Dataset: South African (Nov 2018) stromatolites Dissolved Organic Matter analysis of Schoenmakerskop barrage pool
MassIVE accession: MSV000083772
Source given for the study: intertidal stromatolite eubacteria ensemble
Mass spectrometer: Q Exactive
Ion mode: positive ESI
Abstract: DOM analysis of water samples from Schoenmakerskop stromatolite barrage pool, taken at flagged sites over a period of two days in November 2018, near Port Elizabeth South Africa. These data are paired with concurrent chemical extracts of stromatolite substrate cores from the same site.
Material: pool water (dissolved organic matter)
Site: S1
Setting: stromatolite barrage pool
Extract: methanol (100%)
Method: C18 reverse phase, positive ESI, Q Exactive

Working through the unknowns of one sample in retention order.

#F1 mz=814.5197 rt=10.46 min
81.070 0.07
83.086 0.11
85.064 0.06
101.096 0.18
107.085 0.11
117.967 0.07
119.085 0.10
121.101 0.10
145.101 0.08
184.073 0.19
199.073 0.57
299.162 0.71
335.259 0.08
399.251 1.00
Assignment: [2M+NH4]+ of C18H39O7P, probably Tri(butoxyethyl)phosphate, CCCCOCCOP(=O)(OCCOCCCC)OCCOCCCC. This ion alone may not settle the call. Confidence 0.71.

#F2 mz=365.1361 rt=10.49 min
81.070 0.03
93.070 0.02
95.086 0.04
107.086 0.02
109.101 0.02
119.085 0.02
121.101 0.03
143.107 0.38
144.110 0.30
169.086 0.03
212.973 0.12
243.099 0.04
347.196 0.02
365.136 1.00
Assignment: Assigned ions: 243.099 C13H16NaO3+, 143.107 C8H15O2+, 95.086 C7H11+. C20H22NaO5+; most likely C20H22O5 as [M+Na]+. No structure assigned.

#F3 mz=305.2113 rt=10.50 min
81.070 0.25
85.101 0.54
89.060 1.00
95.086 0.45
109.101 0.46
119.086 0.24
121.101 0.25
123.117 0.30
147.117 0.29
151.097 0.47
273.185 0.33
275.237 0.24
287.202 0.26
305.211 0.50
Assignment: Precursor loses H2O to 287.202, CH4O to 273.185. Main product ions: 109.101 C8H13+, 85.101 C6H13+. C19H29O3+; most likely C19H28O3 as [M+H]+. No structure assigned. Confidence 0.82.

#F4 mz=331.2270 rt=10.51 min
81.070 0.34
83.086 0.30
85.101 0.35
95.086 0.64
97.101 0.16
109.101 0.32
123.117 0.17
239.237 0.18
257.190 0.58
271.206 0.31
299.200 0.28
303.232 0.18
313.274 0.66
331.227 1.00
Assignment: Precursor loses CO to 303.232, CH4O to 299.200, C2H4O2 to 271.206. Assigned ions: 257.190 C18H25O+, 95.086 C7H11+, 85.101 C6H13+, 81.070 C6H9+. Composition C21H31O3+; not identified further. Confidence 1.00.

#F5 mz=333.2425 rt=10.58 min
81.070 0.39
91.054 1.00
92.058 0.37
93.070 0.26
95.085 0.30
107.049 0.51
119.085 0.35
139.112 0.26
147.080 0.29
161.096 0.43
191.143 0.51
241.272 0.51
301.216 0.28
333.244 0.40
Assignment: Precursor loses CH4O to 301.216. Main product ions: 191.143 C13H19O+, 161.096 C11H13O+, 107.049 C7H7O+, 91.054 C7H7+. Probably FA 20:5;O methyl ester, C21H32O3, as [M+H]+. Confidence 0.76.

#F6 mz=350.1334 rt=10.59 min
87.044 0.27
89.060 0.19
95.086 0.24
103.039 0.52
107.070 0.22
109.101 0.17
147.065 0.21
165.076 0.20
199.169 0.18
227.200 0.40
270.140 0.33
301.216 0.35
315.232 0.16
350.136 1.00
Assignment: Low-mass fragments fit 165.076 C6H13O5+, 147.065 C6H11O4+, 109.101 C8H13+, 107.070 C4H11O3+, 103.039 C4H7O3+, 95.086 C7H11+, 89.060 C4H9O2+, 87.044 C4H7O2+. No formula scored well. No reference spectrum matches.

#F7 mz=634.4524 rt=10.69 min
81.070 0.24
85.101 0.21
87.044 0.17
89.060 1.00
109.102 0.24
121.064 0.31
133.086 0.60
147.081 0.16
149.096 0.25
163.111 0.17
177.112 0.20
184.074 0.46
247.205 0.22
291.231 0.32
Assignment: Low-mass fragments fit 149.096 C10H13O+, 133.086 C6H13O3+, 121.064 C8H9O+, 109.102 C8H13+, 89.060 C4H9O2+, 87.044 C4H7O2+, 85.101 C6H13+, 81.070 C6H9+. No formula scored well. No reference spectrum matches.

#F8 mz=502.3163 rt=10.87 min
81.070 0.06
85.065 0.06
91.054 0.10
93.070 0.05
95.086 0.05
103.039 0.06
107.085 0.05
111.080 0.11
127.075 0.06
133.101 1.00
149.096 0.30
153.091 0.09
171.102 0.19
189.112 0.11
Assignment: Main product ions: 189.112 C9H17O4+, 171.102 C9H15O3+, 149.096 C10H13O+, 133.101 C10H13+. [M+NH4]+ of C29H40O6, probably CCCc1ccc(C2OC(C(O)CO)C3OC(c4ccc(CCC)cc4)OC(CCC)C3O2)cc1. Confidence 0.78.
Ranked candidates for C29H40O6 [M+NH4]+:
- CCCc1ccc(C2OC(C(O)CO)C3OC(c4ccc(CCC)cc4)OC(CCC)C3O2)cc1, p=0.78
- other, p=0.22

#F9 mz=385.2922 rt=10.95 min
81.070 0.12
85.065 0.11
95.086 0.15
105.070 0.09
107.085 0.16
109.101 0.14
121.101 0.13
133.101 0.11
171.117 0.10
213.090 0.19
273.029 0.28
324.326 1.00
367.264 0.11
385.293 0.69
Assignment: Composition C20H42NaO5+; not identified further. This ion alone may not settle the call.

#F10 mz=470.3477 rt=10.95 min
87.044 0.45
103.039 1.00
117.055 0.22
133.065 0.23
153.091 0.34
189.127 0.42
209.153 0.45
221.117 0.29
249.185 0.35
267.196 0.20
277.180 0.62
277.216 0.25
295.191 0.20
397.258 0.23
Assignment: C26H48NO6+; most likely C26H44O6 as [M+NH4]+. No structure assigned. Confidence 0.77.

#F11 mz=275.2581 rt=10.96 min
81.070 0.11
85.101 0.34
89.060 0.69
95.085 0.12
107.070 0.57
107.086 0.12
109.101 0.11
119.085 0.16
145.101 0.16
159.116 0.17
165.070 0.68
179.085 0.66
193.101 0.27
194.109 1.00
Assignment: Composition C16H35O3+; not identified further. This scan alone may not settle the call.

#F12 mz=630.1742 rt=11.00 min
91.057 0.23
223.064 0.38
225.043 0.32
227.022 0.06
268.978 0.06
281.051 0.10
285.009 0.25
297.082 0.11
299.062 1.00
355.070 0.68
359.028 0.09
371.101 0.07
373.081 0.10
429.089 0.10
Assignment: Likely siloxane background ion. Confidence 0.95.

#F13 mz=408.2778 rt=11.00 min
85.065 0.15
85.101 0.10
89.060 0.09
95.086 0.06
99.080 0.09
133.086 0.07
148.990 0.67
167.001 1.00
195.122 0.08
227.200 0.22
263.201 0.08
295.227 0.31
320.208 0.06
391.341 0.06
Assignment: Candidate ion formulas, none certain: C20H42NO5S+ (score 0.68, explains 93%). If C20H42NO5S+: peaks explained: 295.227 C18H31O3+, 227.200 C14H27O2+, 167.001 C4H7O5S+, 148.990 C4H5O4S+. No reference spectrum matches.

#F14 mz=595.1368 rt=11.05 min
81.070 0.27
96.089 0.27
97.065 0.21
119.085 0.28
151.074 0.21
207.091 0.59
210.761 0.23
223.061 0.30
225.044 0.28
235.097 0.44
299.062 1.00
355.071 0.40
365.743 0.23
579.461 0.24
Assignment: Likely siloxane background ion. This scan alone may not settle the call. Confidence 0.93.

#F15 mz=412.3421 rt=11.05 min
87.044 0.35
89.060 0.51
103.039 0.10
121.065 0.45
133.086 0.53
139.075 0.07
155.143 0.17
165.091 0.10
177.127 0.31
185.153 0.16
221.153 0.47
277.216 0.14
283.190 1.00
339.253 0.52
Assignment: Assigned ions: 339.253 C20H35O4+, 283.190 C16H27O4+, 221.153 C14H21O2+, 177.127 C12H17O+, 121.065 C8H9O+, 87.044 C4H7O2+. Best ion formula, uncertain: C24H46NO4+. Confidence 0.79.

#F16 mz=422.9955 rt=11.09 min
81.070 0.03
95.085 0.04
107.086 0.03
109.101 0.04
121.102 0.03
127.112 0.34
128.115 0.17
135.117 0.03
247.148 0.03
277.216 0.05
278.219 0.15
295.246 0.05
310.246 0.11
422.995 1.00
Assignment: Low-mass fragments fit 135.117 C10H15+, 127.112 C8H15O+, 121.102 C9H13+, 109.101 C8H13+, 107.086 C8H11+, 95.085 C7H11+, 81.070 C6H9+. No formula scored well. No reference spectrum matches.

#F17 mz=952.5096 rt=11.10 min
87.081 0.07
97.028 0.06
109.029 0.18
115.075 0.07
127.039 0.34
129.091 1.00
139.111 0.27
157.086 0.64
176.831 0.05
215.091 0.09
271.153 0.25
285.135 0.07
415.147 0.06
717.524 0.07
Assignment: Low-mass fragments fit 157.086 C8H13O3+, 139.111 C9H15O+, 129.091 C7H13O2+, 127.039 C6H7O3+, 115.075 C6H11O2+, 109.029 C6H5O2+, 97.028 C5H5O2+, 87.081 C5H11O+. No formula scored well. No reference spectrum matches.

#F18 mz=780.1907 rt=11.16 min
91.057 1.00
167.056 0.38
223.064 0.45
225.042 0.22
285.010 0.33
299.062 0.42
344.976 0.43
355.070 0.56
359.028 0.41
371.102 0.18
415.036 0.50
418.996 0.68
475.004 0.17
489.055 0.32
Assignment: Likely siloxane background ion. Confidence 0.95.

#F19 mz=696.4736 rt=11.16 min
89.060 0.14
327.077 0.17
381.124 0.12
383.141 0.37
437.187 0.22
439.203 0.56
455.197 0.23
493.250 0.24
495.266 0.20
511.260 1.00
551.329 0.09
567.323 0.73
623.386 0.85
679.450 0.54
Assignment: Fragments: 623.386 C38H56O5P+, 567.323 C34H48O5P+, 511.260 C30H40O5P+. Best ion formula, uncertain: C42H67NO5P+. Confidence 0.62.

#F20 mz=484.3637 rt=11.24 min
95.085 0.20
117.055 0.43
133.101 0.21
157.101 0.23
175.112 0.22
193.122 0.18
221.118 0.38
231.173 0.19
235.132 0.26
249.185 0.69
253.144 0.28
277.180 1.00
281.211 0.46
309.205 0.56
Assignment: Peaks explained: 309.205 C18H29O4+, 281.211 C17H29O3+, 249.185 C16H25O2+, 117.055 C5H9O3+. C27H50NO6+; most likely C27H46O6 as [M+NH4]+. No structure assigned. Confidence 0.92.

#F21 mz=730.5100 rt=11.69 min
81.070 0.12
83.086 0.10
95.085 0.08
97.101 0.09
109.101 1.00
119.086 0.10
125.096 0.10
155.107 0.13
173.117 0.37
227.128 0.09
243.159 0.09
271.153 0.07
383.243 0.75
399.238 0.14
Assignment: Candidate ion formulas, none certain: C39H72NO11+ (score 0.81, explains 93%). If C39H72NO11+: peaks explained: 383.243 C21H35O6+, 173.117 C9H17O3+, 109.101 C8H13+. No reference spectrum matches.

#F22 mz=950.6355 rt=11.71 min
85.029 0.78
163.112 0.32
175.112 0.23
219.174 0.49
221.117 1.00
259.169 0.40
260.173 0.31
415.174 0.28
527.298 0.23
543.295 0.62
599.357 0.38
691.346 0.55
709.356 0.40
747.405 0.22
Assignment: Low-mass fragments fit 163.112 C11H15O+, 85.029 C4H5O2+. No formula scored well. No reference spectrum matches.

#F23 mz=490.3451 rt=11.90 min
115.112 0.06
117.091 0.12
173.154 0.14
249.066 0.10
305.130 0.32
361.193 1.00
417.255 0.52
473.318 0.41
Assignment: Precursor loses NH3 to 473.318. Main product ions: 473.318 C29H46O3P+, 417.255 C25H38O3P+, 361.193 C21H30O3P+. Best ion formula, uncertain: C29H49NO3P+. Likely class: Benzene and substituted derivatives. Confidence 0.78.
Ranked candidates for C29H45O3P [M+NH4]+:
- bis(2,4-ditert-butylphenyl) methyl phosphite, COP(Oc1ccc(C(C)(C)C)cc1C(C)(C)C)Oc1ccc(C(C)(C)C)cc1C(C)(C)C, p=0.30
- CC(C)(C)c1ccc(OP(C)(=O)Oc2ccc(C(C)(C)C)cc2C(C)(C)C)c(C(C)(C)C)c1, p=0.11
- other, p=0.59

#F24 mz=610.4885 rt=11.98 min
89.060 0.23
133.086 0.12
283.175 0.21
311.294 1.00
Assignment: Fragment formulas: 311.294 C20H39O2+, 283.175 C12H27O7+. C32H68NO9+; most likely C32H64O9 as [M+NH4]+. No structure assigned. Confidence 0.85.
Ranked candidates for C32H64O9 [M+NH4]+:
- CCCCCCCCCCCCCCCCCC(=O)OCCOCCOCCOCCOCCOCCOCCO, p=0.46
- other, p=0.54

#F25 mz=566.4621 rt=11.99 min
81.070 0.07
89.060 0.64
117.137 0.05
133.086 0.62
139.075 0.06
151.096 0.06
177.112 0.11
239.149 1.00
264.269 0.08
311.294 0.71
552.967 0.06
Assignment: Assigned ions: 311.294 C20H39O2+, 264.269 C18H34N+, 239.149 C10H23O6+, 81.070 C6H9+. C30H64NO8+; most likely C30H60O8 as [M+NH4]+. No structure assigned. Confidence 0.89.

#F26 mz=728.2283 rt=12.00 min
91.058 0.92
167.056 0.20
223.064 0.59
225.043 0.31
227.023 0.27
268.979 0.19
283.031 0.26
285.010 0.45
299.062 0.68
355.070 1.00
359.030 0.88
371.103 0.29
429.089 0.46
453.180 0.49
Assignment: Likely siloxane background ion. Confidence 0.95.

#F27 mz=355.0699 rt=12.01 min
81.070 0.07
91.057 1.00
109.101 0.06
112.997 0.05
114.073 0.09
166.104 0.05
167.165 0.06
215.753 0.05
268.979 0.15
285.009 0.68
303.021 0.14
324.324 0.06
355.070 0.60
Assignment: Likely siloxane background ion. Confidence 0.95.

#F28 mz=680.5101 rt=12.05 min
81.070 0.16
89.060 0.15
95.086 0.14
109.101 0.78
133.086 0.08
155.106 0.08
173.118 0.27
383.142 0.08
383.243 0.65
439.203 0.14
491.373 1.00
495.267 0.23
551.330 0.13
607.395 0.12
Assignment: Assigned ions: 491.373 C30H51O5+, 383.243 C21H35O6+, 109.101 C8H13+. Best ion formula, uncertain: C39H70NO8+.

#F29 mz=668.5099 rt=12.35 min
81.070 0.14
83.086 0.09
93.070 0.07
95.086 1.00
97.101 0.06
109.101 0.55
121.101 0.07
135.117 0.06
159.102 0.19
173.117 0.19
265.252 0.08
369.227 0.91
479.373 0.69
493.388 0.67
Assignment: Main product ions: 493.388 C30H53O5+, 479.373 C29H51O5+, 369.227 C20H33O6+, 159.102 C8H15O3+, 109.101 C8H13+, 95.086 C7H11+. Best ion formula, uncertain: C38H70NO8+.
